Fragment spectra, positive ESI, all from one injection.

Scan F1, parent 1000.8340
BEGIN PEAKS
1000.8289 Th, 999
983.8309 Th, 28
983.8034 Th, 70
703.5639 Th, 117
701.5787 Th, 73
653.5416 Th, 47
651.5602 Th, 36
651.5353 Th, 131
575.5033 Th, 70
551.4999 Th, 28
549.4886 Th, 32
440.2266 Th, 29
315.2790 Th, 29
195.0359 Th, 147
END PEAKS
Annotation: Tentative composition C65H110NO6+. Class: Glycerolipids. Retention 622 s.
Assigned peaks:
1000.8289: C65H110NO6+ (precursor)
983.8309: C65H109NO5+•
983.8034: C65H107O6+ loss of NH3
703.5639: C47H75O4+
701.5787: C47H75NO3+•
653.5416: C42H71NO4+•
651.5353: C43H71O4+
575.5033: C37H67O4+

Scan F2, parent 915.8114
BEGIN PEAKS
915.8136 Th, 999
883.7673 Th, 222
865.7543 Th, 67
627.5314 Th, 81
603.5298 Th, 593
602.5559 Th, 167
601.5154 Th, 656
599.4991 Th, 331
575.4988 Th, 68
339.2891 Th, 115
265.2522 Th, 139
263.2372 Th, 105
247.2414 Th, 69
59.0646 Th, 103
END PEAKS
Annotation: Tentative composition C57H107N2O6+. Another ion of the same compound would help confirm this. Retention 626 s.
Assigned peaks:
915.8136: C57H107N2O6+ (precursor)
883.7673: C56H101NO6+•
865.7543: C56H99NO5+•
627.5314: C36H71N2O6+
603.5298: C34H71N2O6+
602.5559: C39H72NO3+
601.5154: C34H69N2O6+
599.4991: C34H67N2O6+
575.4988: C32H67N2O6+
339.2891: C21H39O3+
265.2522: C18H33O+
263.2372: C18H31O+
247.2414: C18H31+

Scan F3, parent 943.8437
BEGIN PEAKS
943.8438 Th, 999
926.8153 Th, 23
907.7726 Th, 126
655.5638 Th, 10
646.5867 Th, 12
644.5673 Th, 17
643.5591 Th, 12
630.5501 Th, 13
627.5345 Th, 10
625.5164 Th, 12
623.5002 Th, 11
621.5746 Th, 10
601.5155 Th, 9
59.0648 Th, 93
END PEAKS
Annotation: Tentative composition C59H111N2O6+. Another ion of the same compound would help confirm this. Retention 641 s.

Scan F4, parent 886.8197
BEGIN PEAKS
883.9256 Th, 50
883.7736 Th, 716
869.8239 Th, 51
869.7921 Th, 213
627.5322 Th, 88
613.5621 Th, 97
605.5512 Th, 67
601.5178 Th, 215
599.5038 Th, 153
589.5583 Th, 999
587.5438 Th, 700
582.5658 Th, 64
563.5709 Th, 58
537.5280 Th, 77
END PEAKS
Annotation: Tentative composition C57H108NO5+. Retention 648 s.
Assigned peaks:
605.5512: C39H73O4+
601.5178: C39H69O4+
589.5583: C39H73O3+
587.5438: C39H71O3+
582.5658: C40H72NO+

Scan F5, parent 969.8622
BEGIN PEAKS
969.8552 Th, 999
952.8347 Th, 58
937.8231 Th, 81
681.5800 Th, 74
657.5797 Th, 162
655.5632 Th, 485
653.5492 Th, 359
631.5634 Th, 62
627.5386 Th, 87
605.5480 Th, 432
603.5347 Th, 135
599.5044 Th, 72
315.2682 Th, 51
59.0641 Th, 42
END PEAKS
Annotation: Tentative composition C61H113N2O6+. Another ion of the same compound would help confirm this. Retention 644 s.
Assigned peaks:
969.8552: C61H113N2O6+ (precursor)
952.8347: C61H110NO6+ loss of NH3
655.5632: C38H75N2O6+
631.5634: C36H75N2O6+
627.5386: C41H71O4+
315.2682: C22H35O+

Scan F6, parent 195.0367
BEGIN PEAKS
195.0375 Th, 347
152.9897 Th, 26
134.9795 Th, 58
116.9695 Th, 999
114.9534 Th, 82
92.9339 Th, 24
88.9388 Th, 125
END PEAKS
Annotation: Reads as inorganic or metal-containing ion. Retention 645 s.

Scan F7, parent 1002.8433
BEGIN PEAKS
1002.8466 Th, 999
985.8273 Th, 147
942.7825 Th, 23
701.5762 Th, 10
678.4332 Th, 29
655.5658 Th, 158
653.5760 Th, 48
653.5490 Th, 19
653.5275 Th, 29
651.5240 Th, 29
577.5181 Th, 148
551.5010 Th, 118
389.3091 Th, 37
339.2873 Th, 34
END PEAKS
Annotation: Tentative composition C65H112NO6+. Retention 634 s.
Assigned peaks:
1002.8466: C65H112NO6+ (precursor)
985.8273: C65H109O6+ loss of NH3
655.5658: C43H75O4+
653.5490: C43H73O4+
651.5240: C42H69NO4+•
577.5181: C37H69O4+
389.3091: C28H39N+•

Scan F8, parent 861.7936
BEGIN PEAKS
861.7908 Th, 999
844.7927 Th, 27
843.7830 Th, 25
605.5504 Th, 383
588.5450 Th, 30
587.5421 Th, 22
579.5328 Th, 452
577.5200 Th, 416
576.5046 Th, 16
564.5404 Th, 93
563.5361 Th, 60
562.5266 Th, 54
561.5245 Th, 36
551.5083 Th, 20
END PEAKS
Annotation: Tentative composition C55H105O6+. Retention 648 s.
Assigned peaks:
861.7908: C55H105O6+ (precursor)
843.7830: C55H103O5+ loss of H2O
605.5504: C39H73O4+
587.5421: C39H71O3+
579.5328: C37H71O4+
577.5200: C37H69O4+
561.5245: C37H69O3+
551.5083: C35H67O4+

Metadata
Study organism: Homo sapiens/Rattus norvegicus
Method: QTOF positive mode
Study: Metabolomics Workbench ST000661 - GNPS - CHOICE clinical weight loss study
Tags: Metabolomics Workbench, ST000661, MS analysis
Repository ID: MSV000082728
